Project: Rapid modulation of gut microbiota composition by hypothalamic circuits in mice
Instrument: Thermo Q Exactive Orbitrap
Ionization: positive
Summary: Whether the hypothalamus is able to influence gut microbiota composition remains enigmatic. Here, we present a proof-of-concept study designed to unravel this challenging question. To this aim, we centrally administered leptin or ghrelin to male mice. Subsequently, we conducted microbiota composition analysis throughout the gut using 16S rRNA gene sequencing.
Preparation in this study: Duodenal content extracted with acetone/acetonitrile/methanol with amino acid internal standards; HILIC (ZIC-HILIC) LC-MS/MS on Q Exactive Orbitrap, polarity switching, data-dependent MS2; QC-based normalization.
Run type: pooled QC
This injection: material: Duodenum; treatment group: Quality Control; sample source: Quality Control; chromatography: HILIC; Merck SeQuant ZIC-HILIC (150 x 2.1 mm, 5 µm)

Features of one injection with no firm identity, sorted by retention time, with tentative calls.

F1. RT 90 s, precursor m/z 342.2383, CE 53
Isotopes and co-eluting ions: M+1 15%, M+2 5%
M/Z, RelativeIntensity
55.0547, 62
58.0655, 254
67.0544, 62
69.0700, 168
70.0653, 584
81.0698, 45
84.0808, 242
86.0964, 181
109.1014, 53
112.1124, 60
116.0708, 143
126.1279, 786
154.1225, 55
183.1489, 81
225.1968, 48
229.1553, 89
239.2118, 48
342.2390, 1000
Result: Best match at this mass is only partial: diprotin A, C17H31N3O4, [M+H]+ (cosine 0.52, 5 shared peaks). Formula candidates: C17H32N3O4+ (score 0.67, explains 100%). The first would be C17H31N3O4 as [M+H]+. Assuming C17H32N3O4+: peaks explained: 239.2118 C14H27N2O+, 229.1553 C11H21N2O3+, 225.1968 C13H25N2O+, 183.1489 C10H19N2O+, 154.1225 C9H16NO+, 126.1279 C8H16N+, 116.0708 C5H10NO2+, 112.1124 C7H14N+, 109.1014 C8H13+, 86.0964 C5H12N+, 84.0808 C5H10N+, 81.0698 C6H9+, 70.0653 C4H8N+, 69.0700 C5H9+, 67.0544 C5H7+, 58.0655 C3H8N+, 55.0547 C4H7+.

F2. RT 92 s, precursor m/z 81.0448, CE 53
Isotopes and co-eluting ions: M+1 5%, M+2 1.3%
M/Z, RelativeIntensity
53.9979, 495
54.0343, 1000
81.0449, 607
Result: Likely formula C4H4N2 ([M+H]+, ion C4H5N2+). (p = 0.88).
Ranked candidates for C4H4N2 [M+H]+: Pyrimidine, c1cncnc1, p=29% | Pyridazine, c1ccnnc1, p=7% | Pyrazine, c1cnccn1, p=7% | none of these, p=57%
Fragment ions: 54.0343 = C3H4N+ loss of HCN | 81.0449 = C4H5N2+ precursor

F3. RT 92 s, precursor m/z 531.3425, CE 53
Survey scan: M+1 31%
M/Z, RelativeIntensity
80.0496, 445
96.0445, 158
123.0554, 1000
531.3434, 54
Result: Formula candidates: C30H47N2O6+ (score 0.88, explains 100%). Assuming C30H47N2O6+: peaks explained: 123.0554 C6H7N2O+, 96.0445 C5H6NO+, 80.0496 C5H6N+.

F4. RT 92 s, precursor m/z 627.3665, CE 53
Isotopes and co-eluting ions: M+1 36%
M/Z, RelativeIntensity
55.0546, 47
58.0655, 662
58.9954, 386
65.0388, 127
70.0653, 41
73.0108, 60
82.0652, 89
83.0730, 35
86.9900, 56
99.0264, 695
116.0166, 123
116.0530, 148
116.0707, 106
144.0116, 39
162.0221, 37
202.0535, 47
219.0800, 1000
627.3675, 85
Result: Fragments with one fitting formula: 116.0707 C5H10NO2+, 82.0652 C5H8N+, 65.0388 C5H5+, 58.0655 C3H8N+.

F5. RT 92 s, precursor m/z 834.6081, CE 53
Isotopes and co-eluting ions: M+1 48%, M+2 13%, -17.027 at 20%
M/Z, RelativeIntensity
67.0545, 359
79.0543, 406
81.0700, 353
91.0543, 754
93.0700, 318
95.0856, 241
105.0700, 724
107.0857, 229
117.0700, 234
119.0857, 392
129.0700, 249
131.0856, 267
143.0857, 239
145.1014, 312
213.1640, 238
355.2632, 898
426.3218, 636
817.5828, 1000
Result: [2M+NH4]+ of C24H40O5; probably cholic acid, CC(CCC(=O)O)C1CCC2C3C(O)CC4CC(O)CCC4(C)C3CC(O)C12C or a near isomer. This ion alone may not settle the call. (p = 0.80).
Fragment ions: 67.0545 = C5H7+ | 79.0543 = C6H7+ | 81.0700 = C6H9+ | 91.0543 = C7H7+ | 93.0700 = C7H9+ | 95.0856 = C7H11+ | 105.0700 = C8H9+ | 107.0857 = C8H11+ | 117.0700 = C9H9+ | 119.0857 = C9H11+ | 129.0700 = C10H9+ | 131.0856 = C10H11+ | 143.0857 = C11H11+ | 145.1014 = C11H13+ | 213.1640 = C16H21+ | 355.2632 = C24H35O2+ | 426.3218 = C24H44NO5+ | 817.5828 = C48H81O10+ loss of NH3

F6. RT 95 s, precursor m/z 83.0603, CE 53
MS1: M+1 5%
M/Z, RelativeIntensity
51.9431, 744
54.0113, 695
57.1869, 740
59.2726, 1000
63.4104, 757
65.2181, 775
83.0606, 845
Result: Ion formula C4H7N2+; adduct and structure open. A better scan would help confirm this. Much of the strong signal is not assigned to this ion.

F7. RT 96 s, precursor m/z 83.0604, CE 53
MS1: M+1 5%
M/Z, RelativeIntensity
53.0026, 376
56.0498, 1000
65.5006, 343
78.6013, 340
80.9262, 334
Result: Likely formula C4H6N2 ([M+H]+, ion C4H7N2+). Much of the strong signal is not assigned to this ion.

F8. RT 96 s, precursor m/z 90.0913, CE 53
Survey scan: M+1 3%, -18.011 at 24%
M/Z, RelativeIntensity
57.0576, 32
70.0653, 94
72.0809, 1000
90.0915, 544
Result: Likely Dimethylethanolamine, CN(C)CCO (C4H11NO, [M+H]+). (p = 0.77).
Ranked candidates for C4H11NO [M+H]+: Dimethylethanolamine, CN(C)CCO, p=77% | none of these, p=23%
Fragment ions: 72.0809 = C4H10N+ loss of H2O | 90.0915 = C4H12NO+ precursor

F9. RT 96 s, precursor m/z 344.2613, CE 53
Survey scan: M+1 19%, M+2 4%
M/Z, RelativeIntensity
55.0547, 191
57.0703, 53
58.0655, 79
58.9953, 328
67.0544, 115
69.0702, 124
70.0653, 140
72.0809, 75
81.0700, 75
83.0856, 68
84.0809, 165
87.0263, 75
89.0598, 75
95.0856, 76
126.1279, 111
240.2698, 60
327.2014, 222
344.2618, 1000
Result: Fragments with one fitting formula: 126.1279 C8H16N+, 95.0856 C7H11+, 89.0598 C4H9O2+, 84.0809 C5H10N+, 83.0856 C6H11+, 81.0700 C6H9+, 72.0809 C4H10N+, 70.0653 C4H8N+, 69.0702 C5H9+, 67.0544 C5H7+, 58.0655 C3H8N+, 57.0703 C4H9+, 55.0547 C4H7+. Often a marker: 89.0598 (polyethylene glycol unit), 84.0809 (lysine or pipecolate immonium), 70.0653 (proline immonium); isomers are possible.

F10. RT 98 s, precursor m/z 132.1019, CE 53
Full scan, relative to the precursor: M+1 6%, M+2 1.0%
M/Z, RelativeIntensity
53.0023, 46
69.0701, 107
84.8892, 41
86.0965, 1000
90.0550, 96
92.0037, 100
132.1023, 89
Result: [M+H]+ of C6H13NO2; a weak lead is Leucine, CC(C)CC(N)C(=O)O or something close to it. (p = 0.54).
Ranked candidates for C6H13NO2 [M+H]+: Leucine, CC(C)CC(N)C(=O)O, p=54% | Isoleucine, CCC(C)C(N)C(=O)O, p=6% | none of these, p=40%
Fragment ions: 53.0023 = C3HO+ loss of C3H13NO | 69.0701 = C5H9+ loss of CH5NO2 | 86.0965 = C5H12N+ loss of CH2O2 | 90.0550 = C3H8NO2+ loss of C3H6 | 132.1023 = C6H14NO2+ precursor

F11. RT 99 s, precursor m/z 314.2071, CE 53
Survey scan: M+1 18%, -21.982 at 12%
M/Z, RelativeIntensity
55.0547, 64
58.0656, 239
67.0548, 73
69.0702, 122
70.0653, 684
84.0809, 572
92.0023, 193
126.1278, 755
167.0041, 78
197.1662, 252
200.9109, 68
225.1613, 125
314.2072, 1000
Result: Formula candidates: C15H28N3O4+ (score 0.73, explains 68%). The first would be C15H27N3O4 as [M+H]+. Assuming C15H28N3O4+: fragment formulas: 126.1278 C8H16N+, 84.0809 C5H10N+, 70.0653 C4H8N+, 69.0702 C5H9+, 67.0548 C5H7+, 58.0656 C3H8N+, 55.0547 C4H7+.

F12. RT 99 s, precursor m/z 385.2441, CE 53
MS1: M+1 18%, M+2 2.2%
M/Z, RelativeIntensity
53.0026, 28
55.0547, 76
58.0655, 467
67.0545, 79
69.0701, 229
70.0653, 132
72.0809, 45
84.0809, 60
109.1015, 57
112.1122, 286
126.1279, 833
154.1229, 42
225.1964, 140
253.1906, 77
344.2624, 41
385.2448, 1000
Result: Formula candidates: C18H33N4O5+ (score 0.73, explains 95%). The first would be C18H32N4O5 as [M+H]+. Assuming C18H33N4O5+: assigned ions: 253.1906 C14H25N2O2+, 225.1964 C13H25N2O+, 154.1229 C9H16NO+, 126.1279 C8H16N+, 112.1122 C7H14N+, 109.1015 C8H13+, 84.0809 C5H10N+, 72.0809 C4H10N+, 70.0653 C4H8N+, 69.0701 C5H9+, 67.0545 C5H7+, 58.0655 C3H8N+, 55.0547 C4H7+.

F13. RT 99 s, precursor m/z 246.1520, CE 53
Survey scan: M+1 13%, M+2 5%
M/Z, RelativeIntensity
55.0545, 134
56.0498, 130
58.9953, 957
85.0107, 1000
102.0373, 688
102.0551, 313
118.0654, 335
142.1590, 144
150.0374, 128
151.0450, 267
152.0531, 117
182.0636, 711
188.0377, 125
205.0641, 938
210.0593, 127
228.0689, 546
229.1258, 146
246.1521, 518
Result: [M+H]+ of C12H23NO2S; best candidate, uncertain: 2-octyl-1,3-thiazolidine-4-carboxylic acid, CCCCCCCCC1NC(C(=O)O)CS1. (p = 0.56).
Ranked candidates for C12H23NO2S [M+H]+: 2-octyl-1,3-thiazolidine-4-carboxylic acid, CCCCCCCCC1NC(C(=O)O)CS1, p=56% | none of these, p=44%
Fragment ions: 55.0545 = C4H7+ loss of C8H17NO2S | 56.0498 = C3H6N+ loss of C9H18O2S | 58.9953 = C2H3S+ loss of C10H21NO2 | 85.0107 = C4H5S+ loss of C8H19NO2 | 102.0373 = C4H8NS+ loss of C8H16O2 | 102.0551 = C4H8NO2+ loss of C8H16S | 118.0654 = C8H8N+ loss of C4H16O2S | 142.1590 = C9H20N+ loss of C3H4O2S | 229.1258 = C12H21O2S+ loss of NH3 | 246.1521 = C12H24NO2S+ precursor

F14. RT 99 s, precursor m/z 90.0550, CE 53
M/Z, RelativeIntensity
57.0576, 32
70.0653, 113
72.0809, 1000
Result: Ion formula C3H8NO2+; adduct and structure open. Much of the strong signal is not assigned to this ion. The spectrum may be mixed.

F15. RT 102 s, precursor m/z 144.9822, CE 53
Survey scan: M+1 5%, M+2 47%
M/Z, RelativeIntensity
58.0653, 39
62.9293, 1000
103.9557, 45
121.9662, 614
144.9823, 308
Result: Likely inorganic or metal-containing ion. (p = 0.80)

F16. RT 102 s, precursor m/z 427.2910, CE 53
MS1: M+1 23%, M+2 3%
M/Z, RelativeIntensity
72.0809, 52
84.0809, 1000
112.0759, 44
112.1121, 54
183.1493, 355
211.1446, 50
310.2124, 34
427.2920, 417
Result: Formula candidates: C21H39N4O5+ (score 0.85, explains 100%). The first would be C21H38N4O5 as [M+H]+. Assuming C21H39N4O5+: fragment formulas: 211.1446 C11H19N2O2+, 183.1493 C10H19N2O+, 112.1121 C7H14N+, 112.0759 C6H10NO+, 84.0809 C5H10N+, 72.0809 C4H10N+.

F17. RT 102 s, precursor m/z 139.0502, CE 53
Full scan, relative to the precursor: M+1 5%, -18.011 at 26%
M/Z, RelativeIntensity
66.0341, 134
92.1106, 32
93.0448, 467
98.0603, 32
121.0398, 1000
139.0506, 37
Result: [M+H]+ of C6H6N2O2; probably Urocanic acid, O=C(O)C=Cc1cnc[nH]1 or a near isomer. (p = 0.73).
Ranked candidates for C6H6N2O2 [M+H]+: Urocanic acid, O=C(O)C=Cc1cnc[nH]1, p=39% | none of these, p=61%
Fragment ions: 66.0341 = C4H4N+ loss of C2H3NO2 | 93.0448 = C5H5N2+ loss of CH2O2 | 121.0398 = C6H5N2O+ loss of H2O | 139.0506 = C6H7N2O2+ precursor

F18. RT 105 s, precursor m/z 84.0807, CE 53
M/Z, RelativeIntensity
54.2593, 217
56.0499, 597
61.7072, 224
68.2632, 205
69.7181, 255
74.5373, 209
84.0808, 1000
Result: Ion formula C5H10N+; adduct and structure open. A better scan would help confirm this. The spectrum may be mixed.

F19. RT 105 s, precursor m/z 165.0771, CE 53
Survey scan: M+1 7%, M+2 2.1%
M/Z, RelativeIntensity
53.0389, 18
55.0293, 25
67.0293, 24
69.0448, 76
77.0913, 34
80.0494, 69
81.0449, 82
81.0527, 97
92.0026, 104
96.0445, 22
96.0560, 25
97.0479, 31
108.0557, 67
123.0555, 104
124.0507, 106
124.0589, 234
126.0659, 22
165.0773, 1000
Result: Ion formula C7H9N4O+; adduct and structure open. (p = 1.00).
Fragment ions: 53.0389 = C4H5+ loss of C3H4N4O | 55.0293 = C2H3N2+ loss of C5H6N2O | 67.0293 = C3H3N2+ loss of C4H6N2O | 69.0448 = C3H5N2+ loss of C4H4N2O | 80.0494 = C5H6N+ loss of C2H3N3O | 81.0449 = C4H5N2+ loss of C3H4N2O | 96.0445 = C5H6NO+ loss of C2H3N3 | 96.0560 = C4H6N3+ loss of C3H3NO | 108.0557 = C5H6N3+ loss of C2H3NO | 123.0555 = C6H7N2O+ loss of CH2N2 | 124.0507 = C5H6N3O+ loss of C2H3N | 165.0773 = C7H9N4O+ precursor

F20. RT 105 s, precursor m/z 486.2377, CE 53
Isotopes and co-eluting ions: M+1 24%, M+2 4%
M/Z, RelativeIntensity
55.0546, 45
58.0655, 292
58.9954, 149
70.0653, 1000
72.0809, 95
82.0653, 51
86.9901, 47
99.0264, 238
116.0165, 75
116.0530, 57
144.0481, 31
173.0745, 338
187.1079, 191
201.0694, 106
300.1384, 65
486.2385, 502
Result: Fragments with one fitting formula: 82.0653 C5H8N+, 72.0809 C4H10N+, 70.0653 C4H8N+, 58.0655 C3H8N+. Often a marker: 70.0653 (proline immonium); isomers are possible.

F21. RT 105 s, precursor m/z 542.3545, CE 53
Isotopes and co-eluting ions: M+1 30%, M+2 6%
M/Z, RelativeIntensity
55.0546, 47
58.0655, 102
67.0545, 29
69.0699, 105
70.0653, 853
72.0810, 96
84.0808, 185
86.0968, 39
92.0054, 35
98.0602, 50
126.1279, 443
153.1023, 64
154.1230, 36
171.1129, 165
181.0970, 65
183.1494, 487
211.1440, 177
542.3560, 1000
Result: Tentative composition C26H48N5O7+. (p = 0.75).
Fragment ions: 55.0546 = C4H7+ | 58.0655 = C3H8N+ | 69.0699 = C5H9+ | 70.0653 = C4H8N+ | 72.0810 = C4H10N+ | 84.0808 = C5H10N+ | 86.0968 = C5H12N+ | 98.0602 = C5H8NO+ | 126.1279 = C8H16N+ | 153.1023 = C8H13N2O+ | 154.1230 = C9H16NO+ | 171.1129 = C8H15N2O2+ | 181.0970 = C9H13N2O2+ | 183.1494 = C10H19N2O+ | 211.1440 = C11H19N2O2+ | 542.3560 = C26H48N5O7+ precursor

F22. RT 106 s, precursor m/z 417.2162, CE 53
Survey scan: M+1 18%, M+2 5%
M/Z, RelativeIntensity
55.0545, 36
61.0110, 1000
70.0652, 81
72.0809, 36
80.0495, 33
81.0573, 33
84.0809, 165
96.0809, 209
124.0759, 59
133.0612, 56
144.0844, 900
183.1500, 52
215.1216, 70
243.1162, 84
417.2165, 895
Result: Tentative composition C18H33N4O5S+. This spectrum alone may not be enough to confirm it. (p = 0.63).
Fragment ions: 61.0110 = C2H5S+ | 70.0652 = C4H8N+ | 84.0809 = C5H10N+ | 96.0809 = C6H10N+ | 124.0759 = C7H10NO+ | 133.0612 = C4H9N2O3+ | 144.0844 = C7H14NS+ | 183.1500 = C10H19N2O+ | 215.1216 = C10H19N2OS+ | 243.1162 = C11H19N2O2S+ loss of C7H14N2O3 | 417.2165 = C18H33N4O5S+ precursor

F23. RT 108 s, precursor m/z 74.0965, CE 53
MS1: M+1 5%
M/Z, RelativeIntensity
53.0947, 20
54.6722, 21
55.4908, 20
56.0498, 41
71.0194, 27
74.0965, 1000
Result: Ion formula C4H12N+; adduct and structure open. A better scan would help confirm this.

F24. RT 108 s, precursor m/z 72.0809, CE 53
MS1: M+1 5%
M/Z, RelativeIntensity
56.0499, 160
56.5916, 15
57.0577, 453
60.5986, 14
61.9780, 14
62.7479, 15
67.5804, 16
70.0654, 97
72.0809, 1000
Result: Ion formula C4H10N+; adduct and structure open. Possibly formed in the source. (p = 1.00).
Fragment ions: 56.0499 = C3H6N+ loss of CH4 | 72.0809 = C4H10N+ precursor

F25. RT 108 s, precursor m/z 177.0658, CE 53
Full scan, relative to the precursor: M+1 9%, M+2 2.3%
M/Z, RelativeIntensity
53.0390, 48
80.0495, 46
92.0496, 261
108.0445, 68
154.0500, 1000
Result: Likely formula C9H8N2O2 ([M+H]+, ion C9H9N2O2+). Much of the strong signal is not assigned to this ion.
